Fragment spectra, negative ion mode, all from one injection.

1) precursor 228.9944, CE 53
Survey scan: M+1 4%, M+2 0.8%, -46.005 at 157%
182.9896: 9 "C3HF6O2-", 112.9871: 32, 68.9958: 100 "CF3-"
Interpretation: Ion formula probably C4H3F6O4-. Estimated probability 0.84. Eluted at 2.8 min.

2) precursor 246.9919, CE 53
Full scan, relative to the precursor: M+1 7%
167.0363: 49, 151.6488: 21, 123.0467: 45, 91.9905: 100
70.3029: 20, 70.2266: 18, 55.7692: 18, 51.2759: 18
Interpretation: Ion formula C8H7O7S-; adduct and structure open. This scan alone may not settle the call. Eluted at 2.8 min.

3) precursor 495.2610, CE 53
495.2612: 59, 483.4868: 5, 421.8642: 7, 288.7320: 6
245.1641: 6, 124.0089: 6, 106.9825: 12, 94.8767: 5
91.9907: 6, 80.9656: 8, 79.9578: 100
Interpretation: Likely formula C26H41NO6S ([M-H]-, ion C26H40NO6S-). Likely class: Steroids and steroid derivatives. What was isolated is the M+1 isotope of that ion. Estimated probability 0.81. Eluted at 2.8 min.

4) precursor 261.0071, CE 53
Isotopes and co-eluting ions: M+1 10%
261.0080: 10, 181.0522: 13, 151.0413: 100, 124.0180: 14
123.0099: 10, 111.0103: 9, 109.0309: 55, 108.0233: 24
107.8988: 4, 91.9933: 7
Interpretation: Ion formula probably C9H9O7S-. Another ion of the same compound would help confirm this. Eluted at 2.8 min.

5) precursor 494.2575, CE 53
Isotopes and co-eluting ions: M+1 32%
494.2583: 64 "C26H40NO6S- precursor", 124.0084: 5 "C2H6NO3S-", 106.9822: 9, 91.9939: 4
91.9880: 5, 80.9657: 15 "HO3S-", 79.9578: 100
Interpretation: Likely formula C26H41NO6S ([M-H]-, ion C26H40NO6S-). Likely class: Steroids and steroid derivatives. Estimated probability 0.87. Eluted at 2.9 min.
Ranked candidates for C26H41NO6S [M-H]-: 6% CC(=CCC(=O)NCCS(=O)(=O)O)C1CCC2C3C(O)CC4CC(=O)CCC4(C)C3CCC12C | 4% CC(CCC(=O)NCCS(=O)(=O)O)C1CCC2C3C=CC4CC(=O)CCC4(C)C3CC(O)C12C (in silico) | 90% something else

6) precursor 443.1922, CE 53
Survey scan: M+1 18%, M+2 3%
443.1912: 100 "C21H31O10- precursor", 372.7589: 25, 223.1707: 26 "C14H23O2-", 196.8770: 22
91.9922: 89, 85.0302: 40 "C4H5O2-", 71.0140: 62 "C3H3O2-", 67.9810: 22
59.0137: 81 "C2H3O2-"
Interpretation: Ion formula probably C21H31O10-. Estimated probability 0.84. Eluted at 2.9 min.

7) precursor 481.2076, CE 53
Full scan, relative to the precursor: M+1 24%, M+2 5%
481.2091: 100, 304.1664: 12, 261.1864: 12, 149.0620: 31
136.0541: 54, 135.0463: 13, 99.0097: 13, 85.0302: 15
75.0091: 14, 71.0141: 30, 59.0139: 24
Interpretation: Likely formula C24H34O10 ([M-H]-, ion C24H33O10-). Eluted at 2.9 min.

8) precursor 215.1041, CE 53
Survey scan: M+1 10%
215.1043: 48 "C9H15N2O4- precursor", 173.0949: 57, 91.9910: 33, 84.8728: 25
58.0298: 100 "C2H4NO-"
Interpretation: Likely 2,5-Bis(acetylamino)pentanoic acid, CC(=O)NCCCC(NC(C)=O)C(=O)O (C9H16N2O4, [M-H]-). Likely class: Carboxylic acids and derivatives. Estimated probability 0.85. Eluted at 2.9 min.
Ranked candidates for C9H16N2O4 [M-H]-: 85% 2,5-Bis(acetylamino)pentanoic acid, CC(=O)NCCCC(NC(C)=O)C(=O)O | 15% something else

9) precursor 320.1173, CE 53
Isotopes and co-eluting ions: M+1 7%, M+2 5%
320.1180: 22 "C13H22NO6S- precursor", 252.1449: 5, 124.0088: 23, 93.9739: 7
80.9657: 9 "HO3S-", 79.9578: 100
Interpretation: Ion formula probably C13H22NO6S-. Estimated probability 0.75. Eluted at 2.9 min.

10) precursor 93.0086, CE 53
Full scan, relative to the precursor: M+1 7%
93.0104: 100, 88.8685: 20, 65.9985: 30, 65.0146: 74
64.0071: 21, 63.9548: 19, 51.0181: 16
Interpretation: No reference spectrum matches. No formula scored well. Mass differences fit HCN to 65.9985, CO to 65.0146. Eluted at 2.9 min.

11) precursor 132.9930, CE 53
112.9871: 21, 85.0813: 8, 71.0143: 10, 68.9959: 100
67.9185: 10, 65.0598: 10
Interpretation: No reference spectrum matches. No formula scored well. Small ions: 71.0143 C3H3O2-. The spectrum may be mixed. Eluted at 2.9 min.

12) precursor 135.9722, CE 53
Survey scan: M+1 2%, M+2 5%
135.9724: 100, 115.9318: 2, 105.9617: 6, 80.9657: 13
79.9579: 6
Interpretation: Reads as inorganic or metal-containing ion. This scan alone may not settle the call. Estimated probability 0.78. Eluted at 2.9 min.

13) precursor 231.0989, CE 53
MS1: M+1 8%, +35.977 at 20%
231.0996: 11 "C9H15N2O5- precursor", 187.0733: 22 "C7H11N2O4-", 101.0731: 100 "C4H9N2O-", 95.0769: 10
91.9912: 12, 74.0250: 31 "C2H4NO2-", 68.9959: 54, 58.0298: 30 "C2H4NO-"
Interpretation: Likely formula C9H16N2O5 ([M-H]-, ion C9H15N2O5-). Likely class: Carboxylic acids and derivatives. Estimated probability 0.82. Eluted at 2.9 min.
Ranked candidates for C9H16N2O5 [M-H]-: 20% 2-[[(2S)-2-acetamidopropanoyl]amino]-3-hydroxybutanoic acid, CC(=O)NC(C)C(=O)NC(C(=O)O)C(C)O (in silico) | 80% something else

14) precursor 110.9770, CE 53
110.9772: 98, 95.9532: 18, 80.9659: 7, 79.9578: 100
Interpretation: Reads as inorganic or metal-containing ion. Estimated probability 0.80. Eluted at 3.0 min.

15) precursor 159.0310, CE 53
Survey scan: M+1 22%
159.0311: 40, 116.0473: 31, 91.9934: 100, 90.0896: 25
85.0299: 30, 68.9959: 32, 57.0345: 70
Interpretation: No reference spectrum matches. No formula scored well. Mass differences fit C2H2O3 to 85.0299. Small ions: 85.0299 C4H5O2-, 57.0345 C3H5O-. Eluted at 3.0 min.

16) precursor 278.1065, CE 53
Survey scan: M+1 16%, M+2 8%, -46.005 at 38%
278.1072: 19 "C11H20NO5S- precursor", 124.0084: 12 "C2H6NO3S-", 105.9385: 6, 104.9650: 5 "C2HO3S-"
93.9741: 14, 91.9933: 22, 91.9871: 15, 80.9653: 8 "HO3S-"
79.9578: 100, 61.9883: 6, 50.0304: 5
Interpretation: Ion formula probably C11H20NO5S-. Estimated probability 0.72. Eluted at 3.0 min.

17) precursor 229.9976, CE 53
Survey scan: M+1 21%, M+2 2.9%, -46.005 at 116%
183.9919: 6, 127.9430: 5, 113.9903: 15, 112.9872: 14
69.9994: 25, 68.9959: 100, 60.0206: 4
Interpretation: Ion formula C4H3F6O4-; adduct and structure open. Likely class: Organooxygen compounds. What was isolated is the M+1 isotope of that ion. Estimated probability 0.93. Eluted at 3.1 min.

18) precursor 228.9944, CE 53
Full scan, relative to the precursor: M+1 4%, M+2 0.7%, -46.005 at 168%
182.9895: 10 "C3HF6O2-", 112.9870: 33, 68.9959: 100 "CF3-"
Interpretation: Ion formula C4H3F6O4-; adduct and structure open. Likely class: Organooxygen compounds. Estimated probability 0.99. Eluted at 3.1 min.

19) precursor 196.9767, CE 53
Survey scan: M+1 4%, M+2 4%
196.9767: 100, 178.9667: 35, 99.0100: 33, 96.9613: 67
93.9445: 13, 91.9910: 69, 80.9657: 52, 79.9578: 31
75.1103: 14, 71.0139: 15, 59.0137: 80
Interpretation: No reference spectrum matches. No formula scored well. Mass differences fit H2O to 178.9667. Small ions: 71.0139 C3H3O2-, 59.0137 C2H3O2-. Eluted at 3.2 min.

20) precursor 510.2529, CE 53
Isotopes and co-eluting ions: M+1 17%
510.2521: 65 "C26H40NO7S- precursor", 330.9766: 9, 274.2441: 9, 176.8541: 8
176.1288: 8 "C8H18NO3-", 91.9936: 27, 80.9656: 17 "HO3S-", 79.9577: 100
Interpretation: Ion formula probably C26H40NO7S-. Likely class: Steroids and steroid derivatives. Estimated probability 0.68. Eluted at 3.2 min.

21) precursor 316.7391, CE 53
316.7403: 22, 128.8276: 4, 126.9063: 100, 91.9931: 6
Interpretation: Reads as inorganic or metal-containing ion. Estimated probability 0.65. Eluted at 3.3 min.

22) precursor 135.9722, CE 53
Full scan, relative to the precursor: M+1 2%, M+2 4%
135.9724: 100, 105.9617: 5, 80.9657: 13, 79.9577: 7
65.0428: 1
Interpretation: Reads as inorganic or metal-containing ion. This scan alone may not settle the call. Estimated probability 0.78. Eluted at 3.3 min.

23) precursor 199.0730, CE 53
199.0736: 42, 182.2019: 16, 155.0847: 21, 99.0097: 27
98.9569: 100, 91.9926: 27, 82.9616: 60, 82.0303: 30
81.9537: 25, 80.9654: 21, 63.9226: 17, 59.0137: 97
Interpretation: Ion formula probably C8H11N2O4-. This scan alone may not settle the call. The spectrum may be mixed. Eluted at 3.3 min.

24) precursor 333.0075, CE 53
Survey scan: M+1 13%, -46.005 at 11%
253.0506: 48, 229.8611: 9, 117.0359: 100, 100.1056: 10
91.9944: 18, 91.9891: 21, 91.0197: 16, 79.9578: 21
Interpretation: Ion formula C15H9O7S-; adduct and structure open. Eluted at 3.4 min.

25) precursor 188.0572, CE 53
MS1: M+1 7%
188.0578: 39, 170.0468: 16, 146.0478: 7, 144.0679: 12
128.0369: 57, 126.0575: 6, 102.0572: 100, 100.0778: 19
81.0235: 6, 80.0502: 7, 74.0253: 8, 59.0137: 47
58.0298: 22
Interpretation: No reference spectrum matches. No formula scored well. Mass differences fit H2O to 170.0468, C2H4O2 to 128.0369, C3H2O3 to 102.0572, C5H7NO3 to 59.0137. Small ions: 146.0478 C6H4N5-, 74.0253 C2H4NO2-, 59.0137 C2H3O2-, 58.0298 C2H4NO-. Eluted at 3.4 min.

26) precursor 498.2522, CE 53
124.0088: 6, 106.9822: 11, 80.9656: 15 "HO3S-", 79.9578: 100
Interpretation: Likely formula C25H41NO7S ([M-H]-, ion C25H40NO7S-). Estimated probability 0.72. The spectrum may be mixed. Eluted at 3.4 min.
Ranked candidates for C25H41NO7S [M-H]-: 12% CC(CC(=O)NCCS(=O)(=O)O)C1CCC2C3C(=O)CC4CC(O)CCC4(C)C3CC(O)C12C (in silico) | 88% something else

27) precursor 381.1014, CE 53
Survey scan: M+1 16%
381.1013: 89 "C18H21O7S- precursor", 359.2816: 23, 301.1447: 93 "C18H21O4-", 271.1344: 42 "C17H19O3-"
253.1230: 100 "C17H17O2-", 191.0527: 20, 133.0667: 30 "C9H9O-", 121.0311: 53
109.0667: 20 "C7H9O-", 107.0514: 23, 106.0436: 30, 91.9902: 70
79.9579: 75, 65.0398: 21 "C5H5-"
Interpretation: [M-H]- of C18H22O7S; best candidate, uncertain: Enterodiol sulfate, O=S(=O)(O)Oc1cccc(CC(CO)C(CO)Cc2cccc(O)c2)c1. Likely class: Dibenzylbutane lignans. Estimated probability 0.53. Eluted at 3.4 min.
Ranked candidates for C18H22O7S [M-H]-: 53% Enterodiol sulfate, O=S(=O)(O)Oc1cccc(CC(CO)C(CO)Cc2cccc(O)c2)c1 | 47% something else

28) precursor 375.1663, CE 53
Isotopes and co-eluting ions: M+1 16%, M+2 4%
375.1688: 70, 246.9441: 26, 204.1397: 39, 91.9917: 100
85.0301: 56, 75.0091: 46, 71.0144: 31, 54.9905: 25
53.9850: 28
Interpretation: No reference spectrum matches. No formula scored well. Small ions: 75.0091 C2H3O3-, 71.0144 C3H3O2-. Eluted at 3.4 min.

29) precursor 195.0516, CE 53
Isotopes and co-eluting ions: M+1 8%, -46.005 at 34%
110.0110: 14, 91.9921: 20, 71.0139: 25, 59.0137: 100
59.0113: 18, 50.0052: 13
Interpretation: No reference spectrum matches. No formula scored well. Small ions: 71.0139 C3H3O2-, 59.0137 C2H3O2-. Eluted at 3.5 min.

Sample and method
Organism: Mus musculus
Acquired on: Thermo Q Exactive Orbitrap
Preparation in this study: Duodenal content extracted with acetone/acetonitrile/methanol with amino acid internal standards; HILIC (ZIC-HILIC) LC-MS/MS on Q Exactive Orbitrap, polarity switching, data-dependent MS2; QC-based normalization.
Treatment: intracerebroventricular leptin
Material: duodenum intestinal content
Time: 4 h after injection
Dose: 3 µg per mouse
This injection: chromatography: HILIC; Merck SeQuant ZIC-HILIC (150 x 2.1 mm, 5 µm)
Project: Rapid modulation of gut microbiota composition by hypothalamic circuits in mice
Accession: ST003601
